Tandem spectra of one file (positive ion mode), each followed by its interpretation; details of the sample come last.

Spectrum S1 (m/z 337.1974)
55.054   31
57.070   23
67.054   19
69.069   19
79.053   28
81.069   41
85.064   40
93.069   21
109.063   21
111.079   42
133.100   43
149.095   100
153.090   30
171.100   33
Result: Ion C19H29O5+, likely [M+H]+ of C19H28O5; structure open. This scan alone may not settle the call. tR 494 s.
Peaks: 55.054 C4H7+; 57.070 C4H9+; 67.054 C5H7+; 69.069 C5H9+; 79.053 C6H7+; 81.069 C6H9+; 85.064 C5H9O+; 93.069 C7H9+; 109.063 C7H9O+; 111.079 C7H11O+; 133.100 C10H13+; 149.095 C10H13O+ (C9H16O4 lost); 153.090 C9H13O2+ (C10H16O3 lost); 171.100 C9H15O3+ (C10H14O2 lost)

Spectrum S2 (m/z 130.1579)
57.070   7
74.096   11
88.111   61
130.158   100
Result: Composition C8H20N+; not identified further. This scan alone may not settle the call. tR 494 s.
Peaks: 57.070 C4H9+ (C4H11N lost); 74.096 C4H12N+ (C4H8 lost); 88.111 C5H14N+ (C3H6 lost); 130.158 C8H20N+ (precursor)

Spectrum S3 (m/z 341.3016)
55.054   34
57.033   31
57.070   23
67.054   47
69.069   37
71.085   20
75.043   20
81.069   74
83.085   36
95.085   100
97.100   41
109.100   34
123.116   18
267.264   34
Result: Best ion formula, uncertain: C21H41O3+. This scan alone may not settle the call. tR 494 s.
Peaks: 55.054 C4H7+; 57.033 C3H5O+; 57.070 C4H9+; 67.054 C5H7+; 69.069 C5H9+; 71.085 C5H11+; 75.043 C3H7O2+; 81.069 C6H9+; 83.085 C6H11+; 95.085 C7H11+; 97.100 C7H13+; 109.100 C8H13+; 123.116 C9H15+

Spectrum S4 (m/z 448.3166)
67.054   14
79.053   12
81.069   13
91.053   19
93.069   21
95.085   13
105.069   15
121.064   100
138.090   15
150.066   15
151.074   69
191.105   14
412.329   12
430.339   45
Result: Best ion formula, uncertain: C30H42NO2+. This scan alone may not settle the call. tR 495 s.
Peaks: 67.054 C5H7+; 79.053 C6H7+; 81.069 C6H9+; 91.053 C7H7+; 93.069 C7H9+; 95.085 C7H11+; 105.069 C8H9+; 121.064 C8H9O+; 138.090 C8H12NO+; 151.074 C9H11O2+; 191.105 C12H15O2+

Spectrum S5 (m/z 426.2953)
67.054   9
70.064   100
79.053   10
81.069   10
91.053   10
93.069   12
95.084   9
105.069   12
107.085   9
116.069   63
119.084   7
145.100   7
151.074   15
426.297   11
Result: Ion C27H40NO3+, likely [M+H]+ of C27H39NO3; structure open. Likely class: Carboxylic acids and derivatives. tR 495 s.
Peaks: 67.054 C5H7+; 70.064 C4H8N+; 79.053 C6H7+; 81.069 C6H9+; 91.053 C7H7+; 93.069 C7H9+; 95.084 C7H11+; 105.069 C8H9+; 107.085 C8H11+; 116.069 C5H10NO2+; 119.084 C9H11+; 145.100 C11H13+; 151.074 C9H11O2+; 426.297 C27H40NO3+ (precursor)

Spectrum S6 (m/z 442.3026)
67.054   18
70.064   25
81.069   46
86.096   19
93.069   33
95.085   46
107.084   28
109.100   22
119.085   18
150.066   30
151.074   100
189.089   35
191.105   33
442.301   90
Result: Candidate ion formulas, none certain: C20H44NO9+ 0.70. If C20H44NO9+: peaks explained: 191.105 C12H15O2+, 151.074 C9H11O2+, 119.085 C9H11+, 109.100 C8H13+, 107.084 C8H11+, 95.085 C7H11+, 93.069 C7H9+, 86.096 C5H12N+, 81.069 C6H9+, 70.064 C4H8N+, 67.054 C5H7+. tR 495 s.

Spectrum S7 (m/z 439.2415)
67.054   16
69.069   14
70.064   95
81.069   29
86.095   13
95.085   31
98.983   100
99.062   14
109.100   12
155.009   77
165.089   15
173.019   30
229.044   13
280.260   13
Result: By mass alone: 86.095 C5H12N+, 70.064 C4H8N+, 69.069 C5H9+. Commonly read as 70.064 (proline immonium), though other structures fit. tR 495 s.

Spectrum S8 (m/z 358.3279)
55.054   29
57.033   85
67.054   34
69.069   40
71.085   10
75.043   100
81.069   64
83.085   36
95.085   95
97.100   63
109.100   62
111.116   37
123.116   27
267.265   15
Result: Ion C21H44NO3+, likely [M+NH4]+ of C21H40O3; structure open. This scan alone may not settle the call. tR 495 s.
Peaks: 55.054 C4H7+; 57.033 C3H5O+; 67.054 C5H7+; 69.069 C5H9+; 71.085 C5H11+; 75.043 C3H7O2+; 81.069 C6H9+; 83.085 C6H11+; 95.085 C7H11+; 97.100 C7H13+; 109.100 C8H13+; 111.116 C8H15+; 123.116 C9H15+; 267.265 C18H35O+ (C3H9NO2 lost)

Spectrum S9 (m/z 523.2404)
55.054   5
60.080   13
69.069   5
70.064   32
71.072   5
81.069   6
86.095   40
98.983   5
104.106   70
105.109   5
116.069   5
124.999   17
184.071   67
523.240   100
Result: By mass alone: 116.069 C5H10NO2+, 104.106 C5H14NO+, 86.095 C5H12N+, 70.064 C4H8N+, 69.069 C5H9+, 60.080 C3H10N+, 55.054 C4H7+. Commonly read as 104.106 (choline), 70.064 (proline immonium), though other structures fit. tR 496 s.

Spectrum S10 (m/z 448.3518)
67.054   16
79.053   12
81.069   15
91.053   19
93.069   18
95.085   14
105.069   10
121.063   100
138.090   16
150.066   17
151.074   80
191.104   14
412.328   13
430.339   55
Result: Losses from the precursor: H2O to 430.339, 2 H2O to 412.328. Candidate ion formulas, none certain: C26H46N3O3+ 0.76. The first would be C26H45N3O3 as [M+H]+. If C26H46N3O3+: fragment formulas: 430.339 C26H44N3O2+, 412.328 C26H42N3O+, 150.066 C7H8N3O+, 138.090 C8H12NO+, 105.069 C8H9+, 95.085 C7H11+, 93.069 C7H9+, 91.053 C7H7+, 81.069 C6H9+, 79.053 C6H7+, 67.054 C5H7+. tR 496 s.

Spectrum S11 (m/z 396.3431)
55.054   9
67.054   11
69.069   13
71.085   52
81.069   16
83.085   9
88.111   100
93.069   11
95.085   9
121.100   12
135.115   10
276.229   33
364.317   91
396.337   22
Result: Ion C24H46NO3+, likely [M+H]+ of C24H45NO3; structure open. This scan alone may not settle the call. tR 497 s.
Peaks: 55.054 C4H7+; 67.054 C5H7+; 69.069 C5H9+; 71.085 C5H11+; 81.069 C6H9+; 83.085 C6H11+; 88.111 C5H14N+; 93.069 C7H9+; 95.085 C7H11+; 121.100 C9H13+; 135.115 C10H15+; 364.317 C23H42NO2+ (CH4O lost)

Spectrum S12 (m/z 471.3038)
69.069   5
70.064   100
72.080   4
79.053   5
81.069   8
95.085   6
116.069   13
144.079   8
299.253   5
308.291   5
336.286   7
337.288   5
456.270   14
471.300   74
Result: By mass alone: 116.069 C5H10NO2+, 70.064 C4H8N+. Commonly read as 70.064 (proline immonium), though other structures fit. tR 497 s.

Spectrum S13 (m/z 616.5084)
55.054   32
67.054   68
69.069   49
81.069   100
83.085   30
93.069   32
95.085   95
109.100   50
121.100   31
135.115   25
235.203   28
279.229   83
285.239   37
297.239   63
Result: Ion C35H70NO7+, likely [M+NH4]+ of C35H66O7; structure open. This scan alone may not settle the call. tR 498 s.
Peaks: 55.054 C4H7+; 67.054 C5H7+; 69.069 C5H9+; 81.069 C6H9+; 83.085 C6H11+; 93.069 C7H9+; 95.085 C7H11+; 109.100 C8H13+; 121.100 C9H13+; 135.115 C10H15+; 279.229 C18H31O2+; 285.239 C17H33O3+; 297.239 C18H33O3+

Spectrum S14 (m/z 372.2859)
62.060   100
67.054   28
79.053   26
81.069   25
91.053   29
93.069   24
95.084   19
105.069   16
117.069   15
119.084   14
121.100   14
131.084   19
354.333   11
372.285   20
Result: Tentatively the lipid NAE 22:6 (C24H37NO2, [M+H]+). This scan alone may not settle the call. tR 498 s.
Peaks: 62.060 C2H8NO+; 67.054 C5H7+; 79.053 C6H7+; 81.069 C6H9+; 91.053 C7H7+; 93.069 C7H9+; 95.084 C7H11+; 105.069 C8H9+; 117.069 C9H9+; 119.084 C9H11+; 121.100 C9H13+; 131.084 C10H11+; 372.285 C24H38NO2+ (precursor)

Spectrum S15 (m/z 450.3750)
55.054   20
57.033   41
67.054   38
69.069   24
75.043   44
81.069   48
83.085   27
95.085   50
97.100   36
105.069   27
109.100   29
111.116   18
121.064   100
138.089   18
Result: Ion C24H52NO6+, likely [M+NH4]+ of C24H48O6; structure open. This scan alone may not settle the call. tR 498 s.
Peaks: 55.054 C4H7+; 57.033 C3H5O+; 67.054 C5H7+; 69.069 C5H9+; 75.043 C3H7O2+; 81.069 C6H9+; 83.085 C6H11+; 95.085 C7H11+; 97.100 C7H13+; 105.069 C8H9+; 109.100 C8H13+; 111.116 C8H15+; 121.064 C8H9O+

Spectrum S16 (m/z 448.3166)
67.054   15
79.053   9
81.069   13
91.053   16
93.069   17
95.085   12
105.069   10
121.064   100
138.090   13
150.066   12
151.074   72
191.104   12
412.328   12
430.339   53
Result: Ion C28H43NNaO2+, likely [M+Na]+ of C28H43NO2; structure open. This scan alone may not settle the call. tR 498 s.

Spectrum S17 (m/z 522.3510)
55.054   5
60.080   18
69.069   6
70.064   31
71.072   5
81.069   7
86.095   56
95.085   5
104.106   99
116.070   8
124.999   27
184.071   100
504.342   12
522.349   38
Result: Composition C26H53NO7P+; not identified further. Likely class: Glycerophospholipids. This scan alone may not settle the call. tR 498 s.
Peaks: 55.054 C4H7+; 60.080 C3H10N+; 69.069 C5H9+; 70.064 C4H8N+; 81.069 C6H9+; 86.095 C5H12N+; 95.085 C7H11+; 104.106 C5H14NO+; 116.070 C5H10NO2+; 124.999 C2H6O4P+; 184.071 C5H15NO4P+; 504.342 C26H51NO6P+ (H2O lost)

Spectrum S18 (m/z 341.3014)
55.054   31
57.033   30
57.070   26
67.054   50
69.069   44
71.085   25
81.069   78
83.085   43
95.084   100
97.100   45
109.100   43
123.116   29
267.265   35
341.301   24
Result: Best ion formula, uncertain: C21H41O3+. May be an in-source fragment. tR 499 s.
Peaks: 55.054 C4H7+; 57.033 C3H5O+; 57.070 C4H9+; 67.054 C5H7+; 69.069 C5H9+; 71.085 C5H11+; 81.069 C6H9+; 83.085 C6H11+; 95.084 C7H11+; 97.100 C7H13+; 109.100 C8H13+; 123.116 C9H15+; 267.265 C18H35O+ (C3H6O2 lost)

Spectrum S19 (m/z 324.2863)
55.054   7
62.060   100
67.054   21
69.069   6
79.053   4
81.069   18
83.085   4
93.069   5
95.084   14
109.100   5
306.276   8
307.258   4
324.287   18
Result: Best ion formula, uncertain: C20H38NO2+. This scan alone may not settle the call. tR 499 s.
Peaks: 55.054 C4H7+; 62.060 C2H8NO+; 67.054 C5H7+; 69.069 C5H9+; 79.053 C6H7+; 81.069 C6H9+; 83.085 C6H11+; 93.069 C7H9+; 95.084 C7H11+; 109.100 C8H13+; 306.276 C20H36NO+ (H2O lost); 324.287 C20H38NO2+ (precursor)

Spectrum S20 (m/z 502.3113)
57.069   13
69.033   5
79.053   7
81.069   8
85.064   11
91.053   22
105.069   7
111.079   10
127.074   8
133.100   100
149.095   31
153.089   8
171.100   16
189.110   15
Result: Likely CCCc1ccc(C2OC(C(O)CO)C3OC(c4ccc(CCC)cc4)OC(CCC)C3O2)cc1 (C29H40O6, [M+NH4]+). This scan alone may not settle the call. tR 499 s.
Peaks: 57.069 C4H9+; 69.033 C4H5O+; 79.053 C6H7+; 81.069 C6H9+; 85.064 C5H9O+; 91.053 C7H7+ benzyl/tropylium; 105.069 C8H9+; 111.079 C7H11O+; 127.074 C7H11O2+; 133.100 C10H13+; 149.095 C10H13O+; 153.089 C9H13O2+; 171.100 C9H15O3+; 189.110 C9H17O4+
Ranked candidates for C29H40O6 [M+NH4]+: CCCc1ccc(C2OC(C(O)CO)C3OC(c4ccc(CCC)cc4)OC(CCC)C3O2)cc1, p=73%; something else, p=27%

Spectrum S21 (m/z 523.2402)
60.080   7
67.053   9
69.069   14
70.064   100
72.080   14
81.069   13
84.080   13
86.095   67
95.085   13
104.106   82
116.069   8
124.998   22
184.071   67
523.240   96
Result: By mass alone: 116.069 C5H10NO2+, 104.106 C5H14NO+, 86.095 C5H12N+, 84.080 C5H10N+, 72.080 C4H10N+, 70.064 C4H8N+, 69.069 C5H9+, 60.080 C3H10N+. Commonly read as 104.106 (choline), 70.064 (proline immonium), though other structures fit. tR 500 s.

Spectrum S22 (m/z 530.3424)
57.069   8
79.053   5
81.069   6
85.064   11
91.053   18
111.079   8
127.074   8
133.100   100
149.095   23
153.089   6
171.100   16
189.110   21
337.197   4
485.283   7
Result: Ion C31H48NO6+, likely [M+NH4]+ of C31H44O6; structure open. This scan alone may not settle the call. tR 501 s.
Peaks: 57.069 C4H9+; 79.053 C6H7+; 81.069 C6H9+; 85.064 C5H9O+; 91.053 C7H7+; 111.079 C7H11O+; 127.074 C7H11O2+; 133.100 C10H13+; 149.095 C10H13O+; 153.089 C9H13O2+; 171.100 C9H15O3+; 189.110 C9H17O4+; 337.197 C19H29O5+ (C12H19NO lost)

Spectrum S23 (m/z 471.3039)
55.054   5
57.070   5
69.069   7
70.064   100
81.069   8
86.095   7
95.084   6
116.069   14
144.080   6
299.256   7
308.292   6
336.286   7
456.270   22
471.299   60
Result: By mass alone: 116.069 C5H10NO2+, 86.095 C5H12N+, 70.064 C4H8N+, 69.069 C5H9+, 57.070 C4H9+, 55.054 C4H7+. Commonly read as 70.064 (proline immonium), though other structures fit. Candidate ion formulas, none certain: C24H43N2O7+ 0.10. tR 501 s.

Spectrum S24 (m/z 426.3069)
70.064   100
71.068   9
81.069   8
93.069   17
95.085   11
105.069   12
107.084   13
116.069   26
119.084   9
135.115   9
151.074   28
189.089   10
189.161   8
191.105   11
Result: Candidate ion formulas, none certain: C20H44NO8+ 0.64. If C20H44NO8+: fragment formulas: 191.105 C12H15O2+, 189.089 C12H13O2+, 151.074 C9H11O2+, 135.115 C10H15+, 119.084 C9H11+, 116.069 C5H10NO2+, 107.084 C8H11+, 105.069 C8H9+, 95.085 C7H11+, 93.069 C7H9+, 81.069 C6H9+, 70.064 C4H8N+. tR 501 s.

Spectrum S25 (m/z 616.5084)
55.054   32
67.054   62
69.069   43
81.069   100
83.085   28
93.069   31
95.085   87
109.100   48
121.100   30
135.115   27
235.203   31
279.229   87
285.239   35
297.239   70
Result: Ion C35H70NO7+, likely [M+NH4]+ of C35H66O7; structure open. This scan alone may not settle the call. tR 501 s.
Peaks: 55.054 C4H7+; 67.054 C5H7+; 69.069 C5H9+; 81.069 C6H9+; 83.085 C6H11+; 93.069 C7H9+; 95.085 C7H11+; 109.100 C8H13+; 121.100 C9H13+; 135.115 C10H15+; 235.203 C16H27O+; 279.229 C18H31O2+; 285.239 C17H33O3+; 297.239 C18H33O3+

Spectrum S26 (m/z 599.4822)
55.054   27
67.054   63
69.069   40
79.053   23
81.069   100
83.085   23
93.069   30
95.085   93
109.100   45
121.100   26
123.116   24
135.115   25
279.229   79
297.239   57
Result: Best ion formula, uncertain: C35H67O7+. This scan alone may not settle the call. tR 501 s.
Peaks: 55.054 C4H7+; 67.054 C5H7+; 69.069 C5H9+; 79.053 C6H7+; 81.069 C6H9+; 83.085 C6H11+; 93.069 C7H9+; 95.085 C7H11+; 109.100 C8H13+; 121.100 C9H13+; 123.116 C9H15+; 135.115 C10H15+; 279.229 C18H31O2+; 297.239 C18H33O3+

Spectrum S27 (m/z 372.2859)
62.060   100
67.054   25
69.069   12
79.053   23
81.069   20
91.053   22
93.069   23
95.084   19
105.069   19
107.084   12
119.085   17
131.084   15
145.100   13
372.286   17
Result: Probably NAE 22:6, C24H37NO2, as [M+H]+. tR 502 s.
Peaks: 62.060 C2H8NO+; 67.054 C5H7+; 69.069 C5H9+; 79.053 C6H7+; 81.069 C6H9+; 91.053 C7H7+; 93.069 C7H9+; 95.084 C7H11+; 105.069 C8H9+; 107.084 C8H11+; 119.085 C9H11+; 131.084 C10H11+; 145.100 C11H13+; 372.286 C24H38NO2+ (precursor)

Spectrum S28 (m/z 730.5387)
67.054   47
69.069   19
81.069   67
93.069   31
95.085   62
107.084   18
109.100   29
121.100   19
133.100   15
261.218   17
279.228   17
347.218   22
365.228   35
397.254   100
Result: Best ion formula, uncertain: C40H76NO10+. This scan alone may not settle the call. tR 502 s.
Peaks: 67.054 C5H7+; 69.069 C5H9+; 81.069 C6H9+; 93.069 C7H9+; 95.085 C7H11+; 107.084 C8H11+; 109.100 C8H13+; 121.100 C9H13+; 133.100 C10H13+; 261.218 C18H29O+; 347.218 C21H31O4+

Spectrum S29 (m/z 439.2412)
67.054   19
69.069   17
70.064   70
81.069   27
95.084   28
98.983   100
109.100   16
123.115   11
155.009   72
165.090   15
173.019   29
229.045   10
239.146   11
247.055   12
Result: By mass alone: 70.064 C4H8N+, 69.069 C5H9+. Commonly read as 70.064 (proline immonium), though other structures fit. tR 502 s.

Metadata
Organism: Mus musculus
Acquired on: Q Exactive
Study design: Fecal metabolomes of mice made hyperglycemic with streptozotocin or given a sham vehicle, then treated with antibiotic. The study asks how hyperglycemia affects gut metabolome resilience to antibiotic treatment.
Material: feces
Strain: C57BL/6J
Method: Q Exactive
Title: Hyperglycemic Gut Antibiotic Resilience
MassIVE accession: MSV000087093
